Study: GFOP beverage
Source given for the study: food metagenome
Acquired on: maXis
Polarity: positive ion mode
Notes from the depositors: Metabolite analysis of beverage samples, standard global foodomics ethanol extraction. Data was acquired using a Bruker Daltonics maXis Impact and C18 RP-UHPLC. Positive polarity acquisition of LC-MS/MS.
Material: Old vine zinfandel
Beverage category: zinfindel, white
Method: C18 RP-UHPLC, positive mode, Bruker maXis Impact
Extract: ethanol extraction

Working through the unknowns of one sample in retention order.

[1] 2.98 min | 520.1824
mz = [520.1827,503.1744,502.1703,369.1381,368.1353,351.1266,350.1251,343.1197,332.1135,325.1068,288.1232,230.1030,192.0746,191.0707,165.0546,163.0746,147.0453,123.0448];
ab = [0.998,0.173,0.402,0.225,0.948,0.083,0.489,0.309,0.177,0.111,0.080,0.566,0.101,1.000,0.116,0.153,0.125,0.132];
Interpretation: Neutral losses: H2O to 502.1703. Fragment formulas: 502.1703 C25H28NO10+, 368.1353 C17H22NO8+, 350.1251 C17H20NO7+, 332.1135 C17H18NO6+, 230.1030 C10H16NO5+, 191.0707 C11H11O3+. Likely formula C25H29NO11 ([M+H]+, ion C25H30NO11+). Confidence 0.90.

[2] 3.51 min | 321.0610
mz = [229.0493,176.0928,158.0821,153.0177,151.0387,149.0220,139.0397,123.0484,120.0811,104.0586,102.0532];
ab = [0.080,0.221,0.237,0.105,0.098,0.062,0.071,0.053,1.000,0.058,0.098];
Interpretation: By mass alone: 139.0397 C7H7O3+, 120.0811 C8H10N+. Formula: undetermined. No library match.

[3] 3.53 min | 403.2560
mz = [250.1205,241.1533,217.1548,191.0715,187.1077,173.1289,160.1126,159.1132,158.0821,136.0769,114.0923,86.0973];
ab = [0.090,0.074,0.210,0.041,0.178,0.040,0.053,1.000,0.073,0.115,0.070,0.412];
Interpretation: Best ion formula, uncertain: C18H35N4O6+. This scan alone may not settle the call. Confidence 0.72.

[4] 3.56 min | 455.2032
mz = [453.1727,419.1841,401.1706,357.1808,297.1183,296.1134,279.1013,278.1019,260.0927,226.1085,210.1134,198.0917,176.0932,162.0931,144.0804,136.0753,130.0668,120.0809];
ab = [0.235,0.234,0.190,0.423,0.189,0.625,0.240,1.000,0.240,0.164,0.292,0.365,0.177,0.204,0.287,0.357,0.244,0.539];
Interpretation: Neutral losses: 3 H2O to 401.1706. Assigned ions: 296.1134 C14H18NO6+, 278.1019 C14H16NO5+. Likely formula C21H30N2O9 ([M+H]+, ion C21H31N2O9+). Confidence 0.90.

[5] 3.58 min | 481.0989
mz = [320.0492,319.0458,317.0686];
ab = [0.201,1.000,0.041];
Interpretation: Neutral losses: C6H10O5 to 319.0458. Formula: undetermined. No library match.

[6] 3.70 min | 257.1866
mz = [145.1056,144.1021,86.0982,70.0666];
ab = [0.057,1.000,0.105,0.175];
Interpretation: By mass alone: 144.1021 C7H14NO2+. Tentative formulas, best first: C13H25N2O3+ 0.23. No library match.

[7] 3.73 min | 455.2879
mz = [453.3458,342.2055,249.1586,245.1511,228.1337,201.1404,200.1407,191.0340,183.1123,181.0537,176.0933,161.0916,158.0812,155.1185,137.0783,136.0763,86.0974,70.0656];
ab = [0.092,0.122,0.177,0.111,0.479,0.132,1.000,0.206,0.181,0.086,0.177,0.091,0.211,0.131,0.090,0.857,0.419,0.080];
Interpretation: By mass alone: 158.0812 C7H12NO3+, 155.1185 C8H15N2O+, 136.0763 C8H10NO+. Formula: undetermined. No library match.

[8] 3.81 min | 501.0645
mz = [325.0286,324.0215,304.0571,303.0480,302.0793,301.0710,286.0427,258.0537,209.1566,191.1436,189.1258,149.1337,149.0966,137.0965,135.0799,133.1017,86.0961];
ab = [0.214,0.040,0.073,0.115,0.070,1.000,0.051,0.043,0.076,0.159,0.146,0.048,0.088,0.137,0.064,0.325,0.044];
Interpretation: Assigned ions: 301.0710 C16H13O6+, 133.1017 C10H13+. Best ion formula, uncertain: C21H18NaO13+. Confidence 0.76.

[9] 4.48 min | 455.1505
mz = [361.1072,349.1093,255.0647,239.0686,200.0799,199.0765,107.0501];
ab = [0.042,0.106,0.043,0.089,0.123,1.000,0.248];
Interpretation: Formula: undetermined. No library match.

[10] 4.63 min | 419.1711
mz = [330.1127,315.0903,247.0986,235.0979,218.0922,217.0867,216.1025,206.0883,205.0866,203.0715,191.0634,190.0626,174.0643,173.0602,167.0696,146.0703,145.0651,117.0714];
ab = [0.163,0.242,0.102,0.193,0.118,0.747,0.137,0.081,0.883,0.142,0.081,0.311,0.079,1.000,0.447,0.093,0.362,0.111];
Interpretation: Fragment formulas: 217.0867 C13H13O3+, 205.0866 C12H13O3+, 173.0602 C11H9O2+, 167.0696 C9H11O3+. Tentatively syringaresinol, COc1cc(C2OCC3C(c4cc(OC)c(O)c(OC)c4)OCC23)cc(OC)c1O (C22H26O8, [M+H]+). Class: Furanoid lignans. Confidence 0.69.
Chance of each structure for C22H26O8 [M+H]+: syringaresinol, COc1cc(C2OCC3C(c4cc(OC)c(O)c(OC)c4)OCC23)cc(OC)c1O (0.69); COc1cc(O)cc(OC)c1C1OCC2C(c3c(OC)cc(O)cc3OC)OCC12 (0.05); other (0.26)

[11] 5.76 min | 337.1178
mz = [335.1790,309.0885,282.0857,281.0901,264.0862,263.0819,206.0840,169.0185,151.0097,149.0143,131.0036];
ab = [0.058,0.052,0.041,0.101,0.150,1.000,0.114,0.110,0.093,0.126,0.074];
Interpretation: Likely metal adduct ion. Confidence 0.51.

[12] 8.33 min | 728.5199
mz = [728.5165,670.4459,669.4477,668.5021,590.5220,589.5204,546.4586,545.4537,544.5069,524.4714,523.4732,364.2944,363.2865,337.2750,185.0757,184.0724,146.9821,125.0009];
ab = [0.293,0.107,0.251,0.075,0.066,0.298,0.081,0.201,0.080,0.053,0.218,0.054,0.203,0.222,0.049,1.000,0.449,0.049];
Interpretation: Neutral losses: C3H9N to 669.4477. Peaks explained: 669.4477 C35H67NaO8P+, 146.9821 C2H5NaO4P+. Best ion formula, uncertain: C38H76NNaO8P+. Confidence 0.75.

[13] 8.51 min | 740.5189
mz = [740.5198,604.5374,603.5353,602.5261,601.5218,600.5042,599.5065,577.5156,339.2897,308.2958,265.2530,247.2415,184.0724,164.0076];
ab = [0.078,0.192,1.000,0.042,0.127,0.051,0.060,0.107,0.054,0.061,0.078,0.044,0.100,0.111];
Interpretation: Best ion formula, uncertain: C39H76NNaO8P+. This ion alone may not settle the call. Confidence 0.74.

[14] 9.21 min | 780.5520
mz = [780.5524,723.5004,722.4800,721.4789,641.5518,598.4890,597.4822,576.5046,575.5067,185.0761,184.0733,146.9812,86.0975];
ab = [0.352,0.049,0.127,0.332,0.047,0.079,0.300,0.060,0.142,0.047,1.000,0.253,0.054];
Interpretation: Neutral losses: C3H9N to 721.4789. Peaks explained: 721.4789 C39H71NaO8P+, 146.9812 C2H5NaO4P+. Best ion formula, uncertain: C42H80NNaO8P+. Confidence 0.62.

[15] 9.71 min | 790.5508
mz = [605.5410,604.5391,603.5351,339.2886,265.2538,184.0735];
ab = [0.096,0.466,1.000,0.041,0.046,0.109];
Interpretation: Tentatively the lipid PS 36:2 (C42H78NO10P, [M+H]+). The selected precursor is its M+2 isotope peak. Confidence 0.53.

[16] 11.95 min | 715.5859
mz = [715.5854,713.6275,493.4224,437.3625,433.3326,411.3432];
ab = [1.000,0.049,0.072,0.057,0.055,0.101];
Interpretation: Fragments: 493.4224 C29H58NaO4+, 433.3326 C27H45O4+, 411.3432 C23H48NaO4+. Best ion formula, uncertain: C43H80NaO6+.

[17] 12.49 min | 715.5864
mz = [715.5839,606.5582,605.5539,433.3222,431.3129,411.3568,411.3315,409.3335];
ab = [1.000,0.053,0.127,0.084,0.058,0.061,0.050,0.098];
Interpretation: Assigned ions: 431.3129 C25H44NaO4+, 409.3335 C25H45O4+. Best ion formula, uncertain: C43H80NaO6+.
